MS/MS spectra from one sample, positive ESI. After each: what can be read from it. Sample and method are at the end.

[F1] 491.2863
Mz 97.0284 Int 7 <C5H5O2+>, Mz 107.0491 Int 10 <C7H7O+>, Mz 115.0500 Int 4 <C4H7N2O2+>
Mz 133.0647 Int 8 <C9H9O+>, Mz 136.0392 Int 6 <C7H6NO2+>, Mz 145.0647 Int 8 <C10H9O+>
Mz 147.0803 Int 5 <C10H11O+>, Mz 156.0768 Int 14 <C6H10N3O2+>, Mz 159.0804 Int 6 <C11H11O+>
Mz 171.0763 Int 16 <C7H11N2O3+>, Mz 198.0871 Int 11 <C8H12N3O3+>, Mz 201.0868 Int 7 <C8H13N2O4+>
Mz 228.0977 Int 6 <C9H14N3O4+>, Mz 246.1084 Int 9 <C9H16N3O5+>, Mz 247.1692 Int 69 <C16H23O2+>
Mz 316.2271 Int 6 <C20H30NO2+ loss of C5H9N3O4>, Mz 318.2061 Int 6 <C19H28NO3+ loss of C6H11N3O3>, Mz 342.2062 Int 15 <C21H28NO3+ loss of C4H11N3O3>
Mz 360.2168 Int 23 <C21H30NO4+ loss of C4H9N3O2>, Mz 399.2271 Int 5 <C23H31N2O4+ loss of C2H8N2O2>, Mz 417.2382 Int 5 <C23H33N2O5+ loss of C2H6N2O>
Mz 491.2862 Int 100 <C25H39N4O6+ (precursor)>
Assignment: Tentative composition C25H39N4O6+. (p = 0.51). It comes off at 595 s.

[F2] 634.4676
Mz 81.0337 Int 23 <C5H5O+>, Mz 81.0701 Int 24 <C6H9+>, Mz 83.0493 Int 17 <C5H7O+>
Mz 93.0699 Int 20 <C7H9+>, Mz 95.0492 Int 17 <C6H7O+>, Mz 95.0855 Int 32 <C7H11+>
Mz 97.0648 Int 21 <C6H9O+>, Mz 103.0391 Int 20 <C4H7O3+>, Mz 105.0700 Int 15 <C8H9+>
Mz 107.0855 Int 23 <C8H11+>, Mz 109.0284 Int 84 <C6H5O2+>, Mz 109.1013 Int 17 <C8H13+>
Mz 119.0855 Int 18 <C9H11+>, Mz 121.1012 Int 25, Mz 127.0389 Int 61 <C6H7O3+>
Mz 133.1012 Int 20, Mz 145.1010 Int 17, Mz 169.0496 Int 29 <C8H9O4+>
Mz 229.0707 Int 32 <C10H13O6+>, Mz 289.0917 Int 17, Mz 616.4620 Int 15
Mz 634.4666 Int 100 <C37H64NO7+ (precursor)>
Assignment: Tentative composition C37H64NO7+. A better scan would help confirm this. (p = 0.89). It comes off at 596 s.

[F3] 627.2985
Mz 81.0700 Int 5 <C6H9+>, Mz 93.0700 Int 4 <C7H9+>, Mz 95.0491 Int 4 <C6H7O+>
Mz 95.0856 Int 6 <C7H11+>, Mz 105.0701 Int 4 <C8H9+>, Mz 107.0856 Int 5 <C8H11+>
Mz 109.1011 Int 4 <C8H13+>, Mz 119.0855 Int 4 <C9H11+>, Mz 121.1012 Int 4
Mz 133.1013 Int 4, Mz 184.0733 Int 8 <C9H12O4+•>, Mz 209.0784 Int 13 <C9H14NaO4+>
Mz 223.0941 Int 24 <C10H16NaO4+>, Mz 241.1045 Int 18 <C10H18NaO5+>, Mz 309.1308 Int 29 <C14H22NaO6+>
Mz 323.1464 Int 19 <C15H24NaO6+>, Mz 341.1568 Int 19 <C15H26NaO7+>, Mz 409.1833 Int 22 <C19H30NaO8+>
Mz 441.2090 Int 10 <C20H34NaO9+ loss of C9H14O4>, Mz 509.2353 Int 11 <C24H38NaO10+ loss of C5H10O3>, Mz 527.2457 Int 5 <C24H40NaO11+ loss of C5H8O2>
Mz 627.2971 Int 100 <C29H48NaO13+ (precursor)>
Assignment: Likely formula C29H48O13 ([M+Na]+, ion C29H48NaO13+). This ion alone may not settle the call. (p = 0.86). It comes off at 598 s.

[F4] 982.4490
Mz 83.0492 Int 2, Mz 87.0440 Int 10 <C4H7O2+>, Mz 95.0855 Int 2
Mz 109.0650 Int 4, Mz 109.1014 Int 2, Mz 119.0854 Int 2
Mz 133.1013 Int 2, Mz 145.1013 Int 2, Mz 155.0702 Int 100 <C8H11O3+>
Mz 173.0812 Int 9 <C8H13O4+>, Mz 191.0910 Int 2, Mz 241.1068 Int 16 <C12H17O5+>
Mz 259.1176 Int 12 <C12H19O6+>, Mz 327.1447 Int 3, Mz 345.1543 Int 12 <C16H25O8+>
Mz 431.1916 Int 5 <C20H31O10+>
Assignment: Likely formula C44H68O23 ([M+NH4]+, ion C44H72NO23+). (p = 0.85). It comes off at 600 s.
Chance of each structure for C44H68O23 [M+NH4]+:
  CC(O)CC(=O)OC(C)CC(=O)OC(C)CC(=O)OC(C)CC(=O)OC(C)CC(=O)OC(C)CC(=O)OC(C)CC(=O)OC(C)CC(=O)OC(C)CC(=O)OC(C)CC(=O)OC(C)CC(=O)O (in silico): 0.20
  none of these: 0.80

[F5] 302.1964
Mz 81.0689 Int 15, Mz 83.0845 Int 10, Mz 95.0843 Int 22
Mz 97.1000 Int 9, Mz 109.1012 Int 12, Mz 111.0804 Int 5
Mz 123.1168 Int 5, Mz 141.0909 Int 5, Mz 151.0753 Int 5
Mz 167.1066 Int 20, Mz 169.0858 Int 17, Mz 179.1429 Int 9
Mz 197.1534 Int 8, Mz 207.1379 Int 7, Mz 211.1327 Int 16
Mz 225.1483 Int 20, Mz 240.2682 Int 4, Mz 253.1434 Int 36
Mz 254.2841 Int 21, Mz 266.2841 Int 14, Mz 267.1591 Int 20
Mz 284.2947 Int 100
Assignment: Likely formula C15H24O5 ([M+NH4]+, ion C15H28NO5+). It comes off at 600 s.

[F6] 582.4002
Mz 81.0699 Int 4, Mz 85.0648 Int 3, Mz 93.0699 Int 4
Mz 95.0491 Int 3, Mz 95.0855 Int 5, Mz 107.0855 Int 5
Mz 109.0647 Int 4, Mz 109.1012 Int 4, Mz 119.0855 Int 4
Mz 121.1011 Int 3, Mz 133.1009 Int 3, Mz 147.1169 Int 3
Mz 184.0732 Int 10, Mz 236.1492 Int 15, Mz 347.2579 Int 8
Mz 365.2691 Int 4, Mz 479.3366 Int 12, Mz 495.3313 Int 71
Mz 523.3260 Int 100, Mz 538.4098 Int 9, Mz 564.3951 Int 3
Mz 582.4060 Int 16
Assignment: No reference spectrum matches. Formula candidates: C32H56NO8+ 0.82. Top candidate: [M+NH4]+ of C32H52O8. If C32H56NO8+: assigned ions: 538.4098 C31H56NO6+, 523.3260 C29H47O8+, 495.3313 C28H47O7+, 479.3366 C28H47O6+, 365.2691 C22H37O4+, 347.2579 C22H35O3+, 236.1492 C10H22NO5+, 109.1012 C8H13+, 107.0855 C8H11+, 95.0855 C7H11+, 93.0699 C7H9+. Mass differences fit C3H9N to 523.3260. It comes off at 603 s.

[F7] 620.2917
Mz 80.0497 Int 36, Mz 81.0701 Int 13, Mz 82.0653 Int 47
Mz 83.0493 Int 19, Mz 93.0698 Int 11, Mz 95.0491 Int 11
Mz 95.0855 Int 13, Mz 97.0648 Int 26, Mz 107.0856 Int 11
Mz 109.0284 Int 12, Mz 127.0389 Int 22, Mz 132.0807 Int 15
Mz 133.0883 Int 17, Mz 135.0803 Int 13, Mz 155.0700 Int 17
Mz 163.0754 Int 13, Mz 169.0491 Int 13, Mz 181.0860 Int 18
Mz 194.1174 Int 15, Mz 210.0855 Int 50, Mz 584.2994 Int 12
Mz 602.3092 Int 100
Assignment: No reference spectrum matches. No formula scored well. Fragments with one fitting formula: 155.0700 C8H11O3+, 132.0807 C9H10N+, 127.0389 C6H7O3+, 109.0284 C6H5O2+, 107.0856 C8H11+, 97.0648 C6H9O+, 95.0855 C7H11+, 95.0491 C6H7O+, 93.0698 C7H9+, 83.0493 C5H7O+, 82.0653 C5H8N+, 81.0701 C6H9+, 80.0497 C5H6N+. It comes off at 603 s.

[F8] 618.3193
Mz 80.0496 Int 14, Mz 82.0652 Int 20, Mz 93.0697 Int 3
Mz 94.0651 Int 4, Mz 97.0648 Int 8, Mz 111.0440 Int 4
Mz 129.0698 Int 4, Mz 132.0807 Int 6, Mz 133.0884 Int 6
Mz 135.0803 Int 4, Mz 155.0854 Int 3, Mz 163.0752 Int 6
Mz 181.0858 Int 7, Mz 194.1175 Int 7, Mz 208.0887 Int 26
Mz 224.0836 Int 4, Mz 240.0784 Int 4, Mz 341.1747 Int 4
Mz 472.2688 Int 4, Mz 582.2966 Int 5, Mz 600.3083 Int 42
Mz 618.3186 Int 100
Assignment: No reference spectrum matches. Formula candidates: C33H49NO8P+ 0.79; C34H49ClNO7+ 0.13. Top candidate: [M+H]+ of C33H48NO8P. If C33H49NO8P+: peaks explained: 600.3083 C33H47NO7P+, 582.2966 C33H45NO6P+, 341.1747 C21H25O4+, 240.0784 C11H15NO3P+, 194.1175 C11H16NO2+, 181.0858 C10H13O3+, 163.0752 C10H11O2+, 155.0854 C12H11+, 132.0807 C9H10N+, 129.0698 C10H9+, 111.0440 C6H7O2+, 97.0648 C6H9O+, 94.0651 C6H8N+, 93.0697 C7H9+, 82.0652 C5H8N+, 80.0496 C5H6N+. Mass differences fit H2O to 600.3083, 2 H2O to 582.2966. It comes off at 604 s.

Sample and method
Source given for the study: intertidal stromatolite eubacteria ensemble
Acquired on: Q Exactive
Study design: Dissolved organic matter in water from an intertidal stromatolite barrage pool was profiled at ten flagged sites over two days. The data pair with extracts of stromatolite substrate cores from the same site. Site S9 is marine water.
Material: pool water (dissolved organic matter)
Site: S7
Setting: stromatolite barrage pool
Method: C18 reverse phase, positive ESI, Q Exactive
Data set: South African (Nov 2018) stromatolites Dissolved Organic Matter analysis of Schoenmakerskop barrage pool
